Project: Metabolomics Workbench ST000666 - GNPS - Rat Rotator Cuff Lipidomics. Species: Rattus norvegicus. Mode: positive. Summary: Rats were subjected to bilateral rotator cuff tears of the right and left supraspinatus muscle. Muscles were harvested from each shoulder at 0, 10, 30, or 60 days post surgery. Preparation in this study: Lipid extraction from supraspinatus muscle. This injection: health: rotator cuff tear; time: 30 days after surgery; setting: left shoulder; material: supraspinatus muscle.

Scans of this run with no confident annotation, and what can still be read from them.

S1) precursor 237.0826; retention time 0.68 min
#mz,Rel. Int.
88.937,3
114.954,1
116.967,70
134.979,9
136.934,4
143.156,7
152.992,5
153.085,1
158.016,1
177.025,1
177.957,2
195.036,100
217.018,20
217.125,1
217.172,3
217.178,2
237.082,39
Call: Reads as calcium adduct ion (CaC8H21O3S+). Confidence 0.93.

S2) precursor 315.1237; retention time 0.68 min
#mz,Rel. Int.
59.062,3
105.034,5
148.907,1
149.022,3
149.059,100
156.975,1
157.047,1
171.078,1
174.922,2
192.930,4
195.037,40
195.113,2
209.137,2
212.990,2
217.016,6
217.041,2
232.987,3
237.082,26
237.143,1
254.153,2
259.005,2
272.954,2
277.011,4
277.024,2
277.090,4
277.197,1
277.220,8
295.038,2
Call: [M+H]+ of C18H18O5; best candidate, uncertain: Diethylene glycol dibenzoate, O=C(OCCOCCOC(=O)c1ccccc1)c1ccccc1. A better scan would help confirm this. Confidence 0.67.
Peak formulas, by exact mass: 105.034 C7H5O+; 149.059 C9H9O2+
Structure candidates for C18H18O5 [M+H]+, most likely first: Diethylene glycol dibenzoate, O=C(OCCOCCOC(=O)c1ccccc1)c1ccccc1, p=67%; not listed, p=33%

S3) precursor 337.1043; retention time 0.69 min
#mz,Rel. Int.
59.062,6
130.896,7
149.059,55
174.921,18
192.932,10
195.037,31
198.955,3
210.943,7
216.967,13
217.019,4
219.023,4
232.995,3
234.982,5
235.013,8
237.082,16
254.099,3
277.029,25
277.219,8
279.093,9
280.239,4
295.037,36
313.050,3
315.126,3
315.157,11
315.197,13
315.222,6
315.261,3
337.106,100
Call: Ion formula C18H18NaO5+; adduct and structure open. This ion alone may not settle the call. Much of the strong signal is not assigned to this ion.
